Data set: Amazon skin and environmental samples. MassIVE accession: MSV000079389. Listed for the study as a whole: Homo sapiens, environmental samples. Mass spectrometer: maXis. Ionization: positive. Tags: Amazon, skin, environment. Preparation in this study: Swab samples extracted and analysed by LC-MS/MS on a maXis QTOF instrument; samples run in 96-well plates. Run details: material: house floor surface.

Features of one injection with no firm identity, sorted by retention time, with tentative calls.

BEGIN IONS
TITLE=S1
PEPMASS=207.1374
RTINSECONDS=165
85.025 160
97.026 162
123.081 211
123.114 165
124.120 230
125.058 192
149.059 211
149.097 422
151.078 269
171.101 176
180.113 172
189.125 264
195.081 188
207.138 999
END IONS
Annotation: Assigned ions: 149.097 C10H13O+, 123.081 C8H11O+. Ion formula probably C13H19O2+.

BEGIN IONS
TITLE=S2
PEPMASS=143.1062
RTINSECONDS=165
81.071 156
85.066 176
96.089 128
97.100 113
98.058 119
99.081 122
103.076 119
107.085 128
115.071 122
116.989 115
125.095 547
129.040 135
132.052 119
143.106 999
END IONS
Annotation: Mass differences fit H2O to 125.095, 2 H2O to 107.085, CH2O2 to 97.100. Ion formula C8H15O2+; adduct and structure open.

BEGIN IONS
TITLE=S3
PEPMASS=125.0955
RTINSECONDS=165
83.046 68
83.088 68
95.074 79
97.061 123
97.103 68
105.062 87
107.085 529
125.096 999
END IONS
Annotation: Mass differences fit H2O to 107.085. Ion formula probably C8H13O+. This scan alone may not settle the call.

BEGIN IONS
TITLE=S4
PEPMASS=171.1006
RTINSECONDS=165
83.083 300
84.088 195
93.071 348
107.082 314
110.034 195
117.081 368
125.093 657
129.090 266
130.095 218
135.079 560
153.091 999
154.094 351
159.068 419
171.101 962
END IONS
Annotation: Mass differences fit H2O to 153.091, 2 H2O to 135.079, C2H2O to 129.090. Low-mass fragments fit 93.071 C7H9+.

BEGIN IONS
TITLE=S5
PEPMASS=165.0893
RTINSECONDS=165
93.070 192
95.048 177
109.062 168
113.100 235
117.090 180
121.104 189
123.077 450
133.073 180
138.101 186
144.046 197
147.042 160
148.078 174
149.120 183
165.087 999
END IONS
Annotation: Mass differences fit C2H2O to 123.077. Fragments: 123.077 C6H12NaO+, 93.070 C7H9+. [M+Na]+ of C8H14O2; best candidate, uncertain: gamma-Octanolactone, CCCCC1CCC(=O)O1. Much of the strong signal is not assigned to this ion.

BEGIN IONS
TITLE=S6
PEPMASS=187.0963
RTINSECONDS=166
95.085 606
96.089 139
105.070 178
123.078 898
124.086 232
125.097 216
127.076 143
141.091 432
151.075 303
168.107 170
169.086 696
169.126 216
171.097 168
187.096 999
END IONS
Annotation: Mass differences fit H2O to 169.086, 2 H2O to 151.075, CH2O2 to 141.091, C2H4O2 to 127.076. Ion formula C9H15O4+; adduct and structure open.

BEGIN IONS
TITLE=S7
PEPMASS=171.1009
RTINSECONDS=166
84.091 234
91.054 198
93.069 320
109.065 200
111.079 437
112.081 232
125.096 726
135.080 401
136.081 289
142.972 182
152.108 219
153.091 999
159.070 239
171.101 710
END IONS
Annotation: Mass differences fit H2O to 153.091, 2 H2O to 135.080, CH2O2 to 125.096, C2H4O2 to 111.079. Ion formula C9H15O3+; adduct and structure open.

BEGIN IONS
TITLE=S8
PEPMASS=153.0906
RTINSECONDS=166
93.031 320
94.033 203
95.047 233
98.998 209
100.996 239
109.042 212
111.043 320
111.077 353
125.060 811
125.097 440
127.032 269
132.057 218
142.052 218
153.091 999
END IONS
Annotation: Mass differences fit C2H4 to 125.060, C3H6 to 111.043. Ion formula probably C9H13O2+.

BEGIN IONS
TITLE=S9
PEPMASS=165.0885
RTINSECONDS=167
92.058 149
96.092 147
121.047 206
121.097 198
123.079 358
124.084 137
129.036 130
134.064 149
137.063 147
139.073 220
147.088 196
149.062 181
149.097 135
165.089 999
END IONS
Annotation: Mass differences fit C2H2O to 123.079, CO2 to 121.097. Peaks explained: 139.073 C6H12NaO2+, 123.079 C6H12NaO+. Ion formula probably C8H14NaO2+.

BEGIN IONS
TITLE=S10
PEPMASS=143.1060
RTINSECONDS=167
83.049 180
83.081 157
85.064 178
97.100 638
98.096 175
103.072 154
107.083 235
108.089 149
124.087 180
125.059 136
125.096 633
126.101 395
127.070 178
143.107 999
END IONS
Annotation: Mass differences fit H2O to 125.096, CH2O2 to 97.100. Fragment formulas: 125.096 C8H13O+, 85.064 C5H9O+, 83.049 C5H7O+. Ion formula probably C8H15O2+.

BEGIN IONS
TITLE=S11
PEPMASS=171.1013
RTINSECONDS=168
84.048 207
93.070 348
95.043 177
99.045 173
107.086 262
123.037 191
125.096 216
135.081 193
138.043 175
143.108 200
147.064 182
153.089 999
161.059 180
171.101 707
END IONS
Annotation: Mass differences fit H2O to 153.089, 2 H2O to 135.081, CH2O2 to 125.096, CH2O2 + H2O to 107.086. Ion formula C9H15O3+; adduct and structure open.

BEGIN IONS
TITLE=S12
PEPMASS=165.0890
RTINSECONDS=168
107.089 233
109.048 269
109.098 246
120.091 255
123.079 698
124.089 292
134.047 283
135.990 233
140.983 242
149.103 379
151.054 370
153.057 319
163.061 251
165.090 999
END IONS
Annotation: [M+Na]+ of C8H14O2; best candidate, uncertain: gamma-Octanolactone, CCCCC1CCC(=O)O1.

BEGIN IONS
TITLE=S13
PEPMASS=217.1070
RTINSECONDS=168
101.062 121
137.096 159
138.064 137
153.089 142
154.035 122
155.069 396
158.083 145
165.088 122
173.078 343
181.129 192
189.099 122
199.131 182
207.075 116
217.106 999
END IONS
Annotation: Ion formula probably C10H17O5+. This scan alone may not settle the call. Much of the strong signal is not assigned to this ion.

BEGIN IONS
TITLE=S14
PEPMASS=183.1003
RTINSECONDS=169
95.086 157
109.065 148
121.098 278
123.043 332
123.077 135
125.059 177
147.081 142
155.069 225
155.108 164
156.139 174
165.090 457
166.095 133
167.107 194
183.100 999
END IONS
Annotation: Mass differences fit H2O to 165.090, C2H4 to 155.069. Ion formula probably C6H11N6O+.

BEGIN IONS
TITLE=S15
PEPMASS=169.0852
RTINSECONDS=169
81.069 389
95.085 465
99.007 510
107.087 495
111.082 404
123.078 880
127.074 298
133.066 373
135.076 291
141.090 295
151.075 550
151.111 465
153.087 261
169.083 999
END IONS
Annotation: Mass differences fit H2O to 151.075, CO to 141.090, C2H2O to 127.074, C2H2O3 to 95.085. Low-mass fragments fit 107.087 C8H11+, 95.085 C7H11+, 81.069 C6H9+.

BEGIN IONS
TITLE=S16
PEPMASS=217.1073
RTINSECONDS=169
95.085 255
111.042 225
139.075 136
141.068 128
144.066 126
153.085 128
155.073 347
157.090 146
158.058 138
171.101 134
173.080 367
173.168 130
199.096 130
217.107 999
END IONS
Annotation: Mass differences fit H2O to 199.096, CH2O2 to 171.101. Peaks explained: 199.096 C10H15O4+, 173.080 C8H13O4+, 171.101 C9H15O3+, 139.075 C8H11O2+, 95.085 C7H11+. Ion formula probably C10H17O5+.

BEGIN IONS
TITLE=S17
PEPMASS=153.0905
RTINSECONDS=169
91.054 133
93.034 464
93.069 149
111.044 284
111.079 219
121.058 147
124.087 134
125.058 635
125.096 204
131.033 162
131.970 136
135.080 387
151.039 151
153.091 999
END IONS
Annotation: Mass differences fit H2O to 135.080, C2H4 to 125.058, C2H2O to 111.079, C3H6 to 111.044. Likely formula C9H12O2 ([M+H]+, ion C9H13O2+).

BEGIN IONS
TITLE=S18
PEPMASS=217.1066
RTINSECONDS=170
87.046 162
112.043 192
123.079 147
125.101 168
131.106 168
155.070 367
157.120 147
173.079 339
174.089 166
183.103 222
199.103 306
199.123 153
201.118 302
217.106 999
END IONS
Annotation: Mass differences fit C3H2O3 to 131.106. Ion formula probably C10H17O5+. This scan alone may not settle the call. Much of the strong signal is not assigned to this ion.

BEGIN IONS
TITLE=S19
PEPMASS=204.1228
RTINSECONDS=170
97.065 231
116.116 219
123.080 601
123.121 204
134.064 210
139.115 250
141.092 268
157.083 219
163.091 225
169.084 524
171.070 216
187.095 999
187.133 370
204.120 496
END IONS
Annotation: Mass differences fit H2O + NH3 to 169.084. Fragments: 141.092 C8H13O2+, 123.080 C8H11O+. Ion formula C9H18NO4+; adduct and structure open. Much of the strong signal is not assigned to this ion.

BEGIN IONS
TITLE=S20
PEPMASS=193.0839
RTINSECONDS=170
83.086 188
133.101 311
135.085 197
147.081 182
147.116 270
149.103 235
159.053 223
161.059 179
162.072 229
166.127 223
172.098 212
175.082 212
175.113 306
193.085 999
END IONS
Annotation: Ion formula C9H14NaO3+; adduct and structure open. Another ion of the same compound would help confirm this. Much of the strong signal is not assigned to this ion.

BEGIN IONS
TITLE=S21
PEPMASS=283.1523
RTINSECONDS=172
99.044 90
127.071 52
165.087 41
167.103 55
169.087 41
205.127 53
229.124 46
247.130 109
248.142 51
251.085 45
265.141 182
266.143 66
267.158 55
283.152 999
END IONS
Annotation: Mass differences fit H2O to 265.141, 2 H2O to 247.130. Ion formula probably C13H24NaO5+.

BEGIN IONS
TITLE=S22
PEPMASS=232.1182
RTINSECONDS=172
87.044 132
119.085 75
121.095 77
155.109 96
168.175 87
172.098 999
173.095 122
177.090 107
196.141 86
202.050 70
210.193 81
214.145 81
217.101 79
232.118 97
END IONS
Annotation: Mass differences fit C2H4O2 to 172.098. Likely formula C10H17NO5 ([M+H]+, ion C10H18NO5+).

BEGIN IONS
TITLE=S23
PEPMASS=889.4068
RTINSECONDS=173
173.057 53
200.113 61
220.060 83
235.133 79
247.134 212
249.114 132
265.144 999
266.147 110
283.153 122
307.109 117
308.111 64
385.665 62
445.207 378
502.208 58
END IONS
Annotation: Fragment formulas: 445.207 C21H33O10+, 265.144 C15H21O4+, 249.114 C14H17O4+, 247.134 C15H19O3+. Ion formula probably C42H65O20+.

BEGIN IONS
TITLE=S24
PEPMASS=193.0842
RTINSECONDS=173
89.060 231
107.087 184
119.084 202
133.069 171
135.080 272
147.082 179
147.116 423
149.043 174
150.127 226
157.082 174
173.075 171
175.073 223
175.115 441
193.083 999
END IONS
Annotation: Mass differences fit H2O to 175.073, C2H2O3 to 119.084. Ion formula C9H14NaO3+; adduct and structure open. Another ion of the same compound would help confirm this.

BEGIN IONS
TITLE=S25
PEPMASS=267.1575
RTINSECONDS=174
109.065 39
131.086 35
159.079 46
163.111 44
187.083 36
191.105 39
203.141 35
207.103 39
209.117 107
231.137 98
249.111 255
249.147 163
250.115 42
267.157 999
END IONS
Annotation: Mass differences fit H2O to 249.147, 2 H2O to 231.137, CH2O2 + H2O to 203.141. Ion formula probably C15H23O4+. This scan alone may not settle the call.

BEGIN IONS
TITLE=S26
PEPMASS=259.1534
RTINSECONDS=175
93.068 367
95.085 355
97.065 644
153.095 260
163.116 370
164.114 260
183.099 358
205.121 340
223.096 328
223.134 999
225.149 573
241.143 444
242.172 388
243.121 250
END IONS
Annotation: Mass differences fit H2O to 241.143, 3 H2O to 205.121. Fragment formulas: 243.121 C12H19O5+, 241.143 C13H21O4+, 223.134 C13H19O3+, 97.065 C6H9O+, 95.085 C7H11+. Ion formula probably C13H23O5+.

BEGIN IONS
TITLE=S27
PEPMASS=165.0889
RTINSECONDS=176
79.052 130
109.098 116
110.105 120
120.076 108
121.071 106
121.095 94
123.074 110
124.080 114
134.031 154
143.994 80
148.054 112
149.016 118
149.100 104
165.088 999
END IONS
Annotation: Ion formula probably C8H14NaO2+. This scan alone may not settle the call.

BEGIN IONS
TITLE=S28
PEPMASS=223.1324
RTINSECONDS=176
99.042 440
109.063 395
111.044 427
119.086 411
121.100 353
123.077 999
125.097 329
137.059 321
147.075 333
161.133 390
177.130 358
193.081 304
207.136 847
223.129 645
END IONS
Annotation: Low-mass fragments fit 161.133 C12H17+, 125.097 C8H13O+, 119.086 C9H11+.

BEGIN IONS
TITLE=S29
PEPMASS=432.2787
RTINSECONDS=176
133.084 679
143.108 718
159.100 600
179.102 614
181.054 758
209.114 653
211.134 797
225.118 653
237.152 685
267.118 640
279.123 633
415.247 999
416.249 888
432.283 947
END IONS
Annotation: Ion formula probably C18H42NO10+. This scan alone may not settle the call.
